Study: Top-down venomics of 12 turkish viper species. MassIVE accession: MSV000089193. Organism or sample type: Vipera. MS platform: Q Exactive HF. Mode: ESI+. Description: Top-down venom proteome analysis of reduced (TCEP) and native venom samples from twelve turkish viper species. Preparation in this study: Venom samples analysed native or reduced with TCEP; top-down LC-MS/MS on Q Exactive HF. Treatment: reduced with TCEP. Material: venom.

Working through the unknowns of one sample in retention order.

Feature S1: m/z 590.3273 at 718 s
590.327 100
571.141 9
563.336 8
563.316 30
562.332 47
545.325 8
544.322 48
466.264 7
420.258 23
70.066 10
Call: Mass differences fit HCN to 563.316, CO to 562.332, CH2O2 to 544.322. No formula scored well. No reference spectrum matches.

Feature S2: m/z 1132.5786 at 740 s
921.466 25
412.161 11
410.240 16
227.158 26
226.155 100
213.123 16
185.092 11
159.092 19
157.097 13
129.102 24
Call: By mass alone: 159.092 C10H11N2+, 157.097 C7H13N2O2+. Commonly read as 159.092 (tryptophan immonium), though other structures fit. No formula scored well. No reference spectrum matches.

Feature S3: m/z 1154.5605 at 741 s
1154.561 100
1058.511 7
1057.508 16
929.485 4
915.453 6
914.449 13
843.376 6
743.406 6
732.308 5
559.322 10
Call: No formula scored well. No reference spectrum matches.

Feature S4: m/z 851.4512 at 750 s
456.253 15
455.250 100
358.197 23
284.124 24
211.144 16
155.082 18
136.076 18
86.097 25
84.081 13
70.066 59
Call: By mass alone: 155.082 C7H11N2O2+, 136.076 C8H10NO+. Commonly read as 136.076 (tyrosine immonium), though other structures fit. No formula scored well. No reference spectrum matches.

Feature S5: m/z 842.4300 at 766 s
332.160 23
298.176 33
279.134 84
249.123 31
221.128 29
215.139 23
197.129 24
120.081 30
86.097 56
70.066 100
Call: By mass alone: 120.081 C8H10N+, 86.097 C5H12N+. Commonly read as 120.081 (phenylalanine immonium), 86.097 (leucine or isoleucine immonium), though other structures fit. No formula scored well. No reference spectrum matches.

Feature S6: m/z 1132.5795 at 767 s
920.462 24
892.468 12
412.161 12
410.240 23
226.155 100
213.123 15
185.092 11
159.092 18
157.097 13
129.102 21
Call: By mass alone: 159.092 C10H11N2+, 157.097 C7H13N2O2+. Commonly read as 159.092 (tryptophan immonium), though other structures fit. No formula scored well. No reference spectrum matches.

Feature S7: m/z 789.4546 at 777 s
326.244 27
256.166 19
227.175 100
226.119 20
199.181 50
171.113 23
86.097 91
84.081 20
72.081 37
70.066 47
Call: By mass alone: 171.113 C8H15N2O2+. No formula scored well. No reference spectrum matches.

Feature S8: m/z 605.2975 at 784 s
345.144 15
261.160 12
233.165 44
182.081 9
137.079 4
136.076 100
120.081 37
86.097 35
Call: By mass alone: 136.076 C8H10NO+, 120.081 C8H10N+, 86.097 C5H12N+. Commonly read as 136.076 (tyrosine immonium), 120.081 (phenylalanine immonium), 86.097 (leucine or isoleucine immonium), though other structures fit. No formula scored well. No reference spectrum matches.
